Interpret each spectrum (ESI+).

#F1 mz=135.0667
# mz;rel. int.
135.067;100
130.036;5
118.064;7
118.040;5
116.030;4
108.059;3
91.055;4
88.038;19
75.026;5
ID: Losses from the precursor: NH3 to 118.040. Formula: undetermined. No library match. Retention 0.3 min.

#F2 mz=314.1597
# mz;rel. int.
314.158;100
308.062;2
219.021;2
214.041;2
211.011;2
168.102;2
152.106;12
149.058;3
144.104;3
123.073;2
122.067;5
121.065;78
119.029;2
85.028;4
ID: Losses from the precursor: C6H10O5 to 152.106. Likely formula C15H23NO6 ([M+H]+, ion C15H24NO6+). A better scan would help confirm this. Estimated probability 0.89. Retention 0.4 min.
Structure candidates for C15H23NO6 [M+H]+, most likely first: CNCCc1ccc(OC2OC(CO)C(O)C(O)C2O)cc1 (in silico) (0.17); other (0.83)

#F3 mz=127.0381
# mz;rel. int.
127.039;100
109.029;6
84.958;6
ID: Best ion formula, uncertain: C6H7O3+. Estimated probability 0.82. Retention 0.4 min.

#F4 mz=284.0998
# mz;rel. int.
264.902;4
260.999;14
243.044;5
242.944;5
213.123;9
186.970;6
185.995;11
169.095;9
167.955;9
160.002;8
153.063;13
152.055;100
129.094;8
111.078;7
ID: The ion is C10H14N5O5+. A better scan would help confirm this. Estimated probability 0.97. Retention 0.6 min.

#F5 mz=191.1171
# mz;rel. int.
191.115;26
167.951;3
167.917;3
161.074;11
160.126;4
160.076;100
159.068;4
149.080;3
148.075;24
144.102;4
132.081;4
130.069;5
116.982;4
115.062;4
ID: Losses from the precursor: CH5N to 160.076. Formula candidates: C11H15N2O+, score 0.36. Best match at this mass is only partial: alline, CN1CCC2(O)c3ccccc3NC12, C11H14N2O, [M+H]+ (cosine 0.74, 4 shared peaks). Retention 0.8 min.

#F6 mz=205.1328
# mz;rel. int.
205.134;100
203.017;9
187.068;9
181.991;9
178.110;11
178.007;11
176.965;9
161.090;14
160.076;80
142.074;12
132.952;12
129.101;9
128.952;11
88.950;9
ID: Best ion formula, uncertain: C12H17N2O+. A better scan would help confirm this. Retention 0.9 min.

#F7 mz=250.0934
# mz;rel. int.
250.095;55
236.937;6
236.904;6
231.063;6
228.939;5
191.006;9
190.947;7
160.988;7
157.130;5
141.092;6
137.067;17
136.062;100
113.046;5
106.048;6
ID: Formula: undetermined. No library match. Retention 0.9 min.

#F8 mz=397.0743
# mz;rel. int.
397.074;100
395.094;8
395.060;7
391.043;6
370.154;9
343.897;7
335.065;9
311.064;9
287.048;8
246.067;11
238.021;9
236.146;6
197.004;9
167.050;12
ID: Best ion formula, uncertain: C15H18NaO11+. This ion alone may not settle the call. Retention 1.1 min.

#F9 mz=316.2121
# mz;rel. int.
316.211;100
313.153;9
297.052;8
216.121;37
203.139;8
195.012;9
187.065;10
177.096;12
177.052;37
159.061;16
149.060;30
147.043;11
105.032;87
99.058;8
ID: Best ion formula, uncertain: C16H30NO5+. A better scan would help confirm this. Estimated probability 0.73. Retention 1.5 min.
Structure candidates for C16H29NO5 [M+H]+, most likely first: COC(=O)CCC(=O)OCCN1C(C)(C)CC(O)CC1(C)C (0.27); C=C(CC(=O)OC)OOCCN1C(C)(C)CC(O)CC1(C)C (0.12); other (0.61)

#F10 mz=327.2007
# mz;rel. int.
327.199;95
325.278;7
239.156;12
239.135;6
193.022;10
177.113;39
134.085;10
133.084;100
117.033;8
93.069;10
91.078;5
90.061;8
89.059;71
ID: Likely heptaethylene glycol, OCCOCCOCCOCCOCCOCCOCCO (C14H30O8, [M+H]+). A better scan would help confirm this. Estimated probability 0.74. Retention 1.7 min.
Structure candidates for C14H30O8 [M+H]+, most likely first: heptaethylene glycol, OCCOCCOCCOCCOCCOCCOCCO (0.74); other (0.26)

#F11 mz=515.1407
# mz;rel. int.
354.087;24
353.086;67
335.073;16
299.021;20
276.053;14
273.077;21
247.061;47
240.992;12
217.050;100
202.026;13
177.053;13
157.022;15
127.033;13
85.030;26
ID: Losses from the precursor: C6H10O5 to 353.086. Formula: undetermined. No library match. Retention 1.9 min.

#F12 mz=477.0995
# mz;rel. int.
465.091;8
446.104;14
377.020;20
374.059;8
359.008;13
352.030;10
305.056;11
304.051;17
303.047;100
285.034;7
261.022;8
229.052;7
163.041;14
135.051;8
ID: Best ion formula, uncertain: C22H21O12+. Estimated probability 0.55. Retention 2.6 min.

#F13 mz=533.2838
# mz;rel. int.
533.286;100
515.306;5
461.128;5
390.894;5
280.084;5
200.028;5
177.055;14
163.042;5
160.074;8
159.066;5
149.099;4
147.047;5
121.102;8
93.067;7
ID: Formula: undetermined. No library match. Retention 2.6 min.

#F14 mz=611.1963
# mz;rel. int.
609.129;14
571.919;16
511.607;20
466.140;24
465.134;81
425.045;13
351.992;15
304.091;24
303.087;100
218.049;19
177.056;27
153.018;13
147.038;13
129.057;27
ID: Losses from the precursor: C6H10O4 to 465.134. Likely Hesperidin, COc1ccc(C2CC(=O)c3c(O)cc(OC4OC(COC5OC(C)C(O)C(O)C5O)C(O)C(O)C4O)cc3O2)cc1O or a close isomer (C28H34O15, [M+H]+). Retention 3.1 min.

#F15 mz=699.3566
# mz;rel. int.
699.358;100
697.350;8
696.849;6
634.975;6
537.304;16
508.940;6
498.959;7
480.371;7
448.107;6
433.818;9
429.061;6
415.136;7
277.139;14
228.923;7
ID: Losses from the precursor: C6H10O5 to 537.304. Best ion formula, uncertain: C33H56NaO14+. Retention 6.2 min.

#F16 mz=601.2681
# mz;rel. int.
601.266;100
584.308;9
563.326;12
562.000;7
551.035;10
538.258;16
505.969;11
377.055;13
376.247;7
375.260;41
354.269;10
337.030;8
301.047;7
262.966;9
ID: Best ion formula, uncertain: C27H46NaO11S+. This ion alone may not settle the call. Retention 6.4 min.

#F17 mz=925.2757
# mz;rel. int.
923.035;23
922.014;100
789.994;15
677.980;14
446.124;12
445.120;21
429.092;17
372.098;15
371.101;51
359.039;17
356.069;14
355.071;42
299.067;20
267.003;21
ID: Reads as siloxane background ion. A better scan would help confirm this. Estimated probability 0.93. Retention 14.1 min.

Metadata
Source: Citrus sinensis
Instrument: maXis 4G
Sample: material: leaf; extract: ethanol; strain: Valencia orange
Study: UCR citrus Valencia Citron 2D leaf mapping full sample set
